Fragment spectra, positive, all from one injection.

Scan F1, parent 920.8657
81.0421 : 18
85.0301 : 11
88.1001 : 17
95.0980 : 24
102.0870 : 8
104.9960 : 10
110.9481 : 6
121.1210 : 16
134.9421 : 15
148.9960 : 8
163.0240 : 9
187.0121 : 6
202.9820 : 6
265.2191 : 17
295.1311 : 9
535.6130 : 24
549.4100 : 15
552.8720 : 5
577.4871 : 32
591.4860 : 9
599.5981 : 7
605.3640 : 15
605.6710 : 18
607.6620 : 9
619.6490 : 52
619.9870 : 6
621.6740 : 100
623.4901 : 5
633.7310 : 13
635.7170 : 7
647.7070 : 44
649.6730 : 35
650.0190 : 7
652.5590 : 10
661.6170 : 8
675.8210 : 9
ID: Ion formula probably C58H114NO6+. Elutes at 46.4 min.

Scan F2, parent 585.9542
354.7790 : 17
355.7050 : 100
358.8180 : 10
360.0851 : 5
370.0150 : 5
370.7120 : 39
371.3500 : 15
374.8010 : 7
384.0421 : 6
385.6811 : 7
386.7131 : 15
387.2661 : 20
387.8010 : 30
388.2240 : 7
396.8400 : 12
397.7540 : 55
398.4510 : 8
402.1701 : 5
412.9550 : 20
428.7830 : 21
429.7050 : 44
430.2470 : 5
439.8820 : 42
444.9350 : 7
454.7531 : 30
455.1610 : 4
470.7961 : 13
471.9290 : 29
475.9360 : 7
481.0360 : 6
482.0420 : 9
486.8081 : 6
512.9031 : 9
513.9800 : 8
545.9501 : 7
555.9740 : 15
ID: Reads as inorganic or metal-containing ion. Elutes at 46.4 min.

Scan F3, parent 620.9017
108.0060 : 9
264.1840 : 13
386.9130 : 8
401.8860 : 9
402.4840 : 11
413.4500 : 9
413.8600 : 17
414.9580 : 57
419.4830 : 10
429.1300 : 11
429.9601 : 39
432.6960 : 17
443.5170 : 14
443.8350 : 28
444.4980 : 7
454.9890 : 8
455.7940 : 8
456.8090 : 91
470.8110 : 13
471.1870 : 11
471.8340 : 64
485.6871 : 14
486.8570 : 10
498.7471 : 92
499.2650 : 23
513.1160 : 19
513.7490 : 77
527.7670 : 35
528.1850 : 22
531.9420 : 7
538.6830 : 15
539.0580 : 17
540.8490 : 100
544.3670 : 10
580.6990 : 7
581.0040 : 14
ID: Reads as inorganic or metal-containing ion. Elutes at 46.4 min.

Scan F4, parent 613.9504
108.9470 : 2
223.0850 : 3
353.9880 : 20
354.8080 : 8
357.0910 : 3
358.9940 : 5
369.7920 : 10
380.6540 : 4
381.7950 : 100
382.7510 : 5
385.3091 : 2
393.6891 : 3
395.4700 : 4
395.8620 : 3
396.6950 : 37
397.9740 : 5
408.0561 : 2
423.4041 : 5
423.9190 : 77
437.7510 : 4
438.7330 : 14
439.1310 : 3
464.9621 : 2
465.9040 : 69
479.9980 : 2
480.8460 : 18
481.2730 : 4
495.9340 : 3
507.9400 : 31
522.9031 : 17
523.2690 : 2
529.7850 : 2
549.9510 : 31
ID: Reads as inorganic or metal-containing ion. Elutes at 46.4 min.

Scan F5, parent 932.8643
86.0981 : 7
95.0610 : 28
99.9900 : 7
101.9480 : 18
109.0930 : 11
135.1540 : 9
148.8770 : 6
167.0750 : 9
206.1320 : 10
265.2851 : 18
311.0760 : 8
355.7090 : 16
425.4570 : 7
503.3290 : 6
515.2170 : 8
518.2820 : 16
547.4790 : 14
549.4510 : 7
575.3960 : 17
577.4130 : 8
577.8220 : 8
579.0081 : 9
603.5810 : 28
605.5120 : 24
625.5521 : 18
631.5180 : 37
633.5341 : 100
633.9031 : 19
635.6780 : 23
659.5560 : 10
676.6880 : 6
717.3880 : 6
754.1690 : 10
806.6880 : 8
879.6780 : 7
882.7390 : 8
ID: Ion formula probably C59H114NO6+. Some main peaks are unassigned, so the spectrum may be mixed. Elutes at 46.4 min.

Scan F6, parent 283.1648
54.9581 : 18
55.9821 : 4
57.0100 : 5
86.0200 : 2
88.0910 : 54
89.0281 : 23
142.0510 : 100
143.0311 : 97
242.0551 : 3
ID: Ion formula probably C14H23N2O4+. A better scan would help confirm this. Some main peaks are unassigned, so the spectrum may be mixed. Elutes at 46.3 min.

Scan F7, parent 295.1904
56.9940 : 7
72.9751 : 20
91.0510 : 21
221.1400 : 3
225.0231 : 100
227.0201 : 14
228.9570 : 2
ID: Reads as siloxane background ion. A better scan would help confirm this. Elutes at 46.4 min.

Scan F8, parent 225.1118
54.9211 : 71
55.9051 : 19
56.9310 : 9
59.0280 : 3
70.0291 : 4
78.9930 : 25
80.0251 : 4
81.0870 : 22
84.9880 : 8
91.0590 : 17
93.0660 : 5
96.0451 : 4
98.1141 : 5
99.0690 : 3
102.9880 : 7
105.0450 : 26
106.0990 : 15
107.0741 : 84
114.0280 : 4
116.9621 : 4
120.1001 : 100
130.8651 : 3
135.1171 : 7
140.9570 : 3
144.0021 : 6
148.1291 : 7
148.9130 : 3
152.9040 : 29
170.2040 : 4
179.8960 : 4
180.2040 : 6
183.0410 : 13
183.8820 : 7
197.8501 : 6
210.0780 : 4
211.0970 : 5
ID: Ion formula C12H17O4+; adduct and structure open. A better scan would help confirm this. Some main peaks are unassigned, so the spectrum may be mixed. Elutes at 46.3 min.

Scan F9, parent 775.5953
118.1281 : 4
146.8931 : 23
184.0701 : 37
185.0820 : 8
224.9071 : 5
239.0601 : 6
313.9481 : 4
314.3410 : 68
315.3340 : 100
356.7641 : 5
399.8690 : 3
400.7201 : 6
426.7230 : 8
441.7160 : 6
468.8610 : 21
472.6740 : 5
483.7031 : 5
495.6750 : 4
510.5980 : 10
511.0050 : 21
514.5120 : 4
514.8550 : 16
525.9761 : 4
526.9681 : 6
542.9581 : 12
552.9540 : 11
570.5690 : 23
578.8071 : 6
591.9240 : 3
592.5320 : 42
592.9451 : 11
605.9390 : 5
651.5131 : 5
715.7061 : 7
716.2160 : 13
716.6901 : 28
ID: Ion formula probably C42H84N2O8P+. Elutes at 46.4 min.

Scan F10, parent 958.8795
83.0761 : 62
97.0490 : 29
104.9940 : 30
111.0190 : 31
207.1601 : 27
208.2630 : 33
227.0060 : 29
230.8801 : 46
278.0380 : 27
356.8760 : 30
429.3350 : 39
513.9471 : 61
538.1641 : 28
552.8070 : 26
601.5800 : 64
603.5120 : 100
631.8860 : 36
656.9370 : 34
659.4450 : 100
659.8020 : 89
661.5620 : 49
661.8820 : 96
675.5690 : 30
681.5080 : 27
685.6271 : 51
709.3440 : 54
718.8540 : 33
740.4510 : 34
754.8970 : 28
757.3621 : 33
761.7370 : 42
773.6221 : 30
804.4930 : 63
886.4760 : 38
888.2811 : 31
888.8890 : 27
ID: Ion formula probably C61H116NO6+. Some main peaks are unassigned, so the spectrum may be mixed. Elutes at 46.4 min.

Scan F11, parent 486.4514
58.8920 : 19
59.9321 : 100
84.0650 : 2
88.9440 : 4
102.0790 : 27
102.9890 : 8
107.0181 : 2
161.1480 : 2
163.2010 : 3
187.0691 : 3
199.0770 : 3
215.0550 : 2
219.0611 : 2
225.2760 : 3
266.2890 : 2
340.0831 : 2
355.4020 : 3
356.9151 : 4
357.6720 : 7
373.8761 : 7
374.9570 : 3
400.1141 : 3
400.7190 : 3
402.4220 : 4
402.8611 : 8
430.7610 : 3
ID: Ion formula probably C29H60NO4+. Some main peaks are unassigned, so the spectrum may be mixed. Elutes at 46.4 min.

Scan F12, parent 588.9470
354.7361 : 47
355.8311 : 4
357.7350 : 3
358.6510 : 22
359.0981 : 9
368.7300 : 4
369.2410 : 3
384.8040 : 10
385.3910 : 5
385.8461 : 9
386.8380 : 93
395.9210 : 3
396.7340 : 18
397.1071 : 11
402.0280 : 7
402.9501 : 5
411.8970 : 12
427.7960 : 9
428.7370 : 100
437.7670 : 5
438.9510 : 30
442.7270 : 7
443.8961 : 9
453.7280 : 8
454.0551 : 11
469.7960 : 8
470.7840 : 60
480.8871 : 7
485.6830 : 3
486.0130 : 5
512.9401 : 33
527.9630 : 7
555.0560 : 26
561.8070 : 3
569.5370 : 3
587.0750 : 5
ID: Reads as inorganic or metal-containing ion. Elutes at 46.4 min.

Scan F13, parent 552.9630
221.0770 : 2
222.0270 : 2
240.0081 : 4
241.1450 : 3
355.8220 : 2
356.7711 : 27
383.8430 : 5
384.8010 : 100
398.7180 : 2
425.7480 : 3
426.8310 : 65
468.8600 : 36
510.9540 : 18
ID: Reads as inorganic or metal-containing ion. Elutes at 46.4 min.

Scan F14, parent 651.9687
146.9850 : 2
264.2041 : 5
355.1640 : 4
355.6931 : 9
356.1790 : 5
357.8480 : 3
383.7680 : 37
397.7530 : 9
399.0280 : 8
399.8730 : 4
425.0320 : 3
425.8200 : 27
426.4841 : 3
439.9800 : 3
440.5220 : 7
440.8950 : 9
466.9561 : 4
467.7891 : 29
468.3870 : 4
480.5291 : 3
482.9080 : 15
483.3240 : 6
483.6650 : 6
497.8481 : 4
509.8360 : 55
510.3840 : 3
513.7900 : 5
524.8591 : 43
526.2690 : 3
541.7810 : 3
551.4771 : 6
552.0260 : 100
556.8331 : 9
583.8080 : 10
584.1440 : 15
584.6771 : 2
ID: Reads as inorganic or metal-containing ion. Elutes at 46.4 min.

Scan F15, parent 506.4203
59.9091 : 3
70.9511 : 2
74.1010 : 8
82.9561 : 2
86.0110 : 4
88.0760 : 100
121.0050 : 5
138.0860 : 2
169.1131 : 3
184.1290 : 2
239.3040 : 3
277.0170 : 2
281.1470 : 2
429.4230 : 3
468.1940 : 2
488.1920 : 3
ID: Ion formula probably C31H56NO4+. Elutes at 46.4 min.
Peak assignments: 88.0760 = C4H10NO+

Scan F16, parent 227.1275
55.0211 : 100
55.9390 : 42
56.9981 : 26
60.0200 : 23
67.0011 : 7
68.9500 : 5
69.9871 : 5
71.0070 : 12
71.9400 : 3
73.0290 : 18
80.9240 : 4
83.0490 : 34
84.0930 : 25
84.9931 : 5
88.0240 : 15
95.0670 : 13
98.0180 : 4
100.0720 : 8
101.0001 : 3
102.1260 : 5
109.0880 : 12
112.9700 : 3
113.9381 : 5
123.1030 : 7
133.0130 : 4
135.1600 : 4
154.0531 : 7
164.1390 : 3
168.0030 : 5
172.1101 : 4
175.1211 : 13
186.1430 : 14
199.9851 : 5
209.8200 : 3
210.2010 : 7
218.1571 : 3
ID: Ion formula probably C12H19O4+. Some main peaks are unassigned, so the spectrum may be mixed. Elutes at 46.4 min.

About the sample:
Organism or sample type: Homo sapiens
MS platform: Orbitrap Eclipse
Study design: Lipidomics of NIST SRM 1950 reference plasma was used to test a capillary LC/nanoelectrospray method on an Orbitrap Tribrid instrument. MS/MS acquisition in the Orbitrap analyzer was compared with acquisition in the quadrupole linear ion trap (QLT), each in triplicate.
Preparation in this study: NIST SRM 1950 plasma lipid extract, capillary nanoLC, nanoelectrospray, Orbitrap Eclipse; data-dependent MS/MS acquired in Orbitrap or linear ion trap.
Method: MS/MS in quadrupole linear ion trap
Material: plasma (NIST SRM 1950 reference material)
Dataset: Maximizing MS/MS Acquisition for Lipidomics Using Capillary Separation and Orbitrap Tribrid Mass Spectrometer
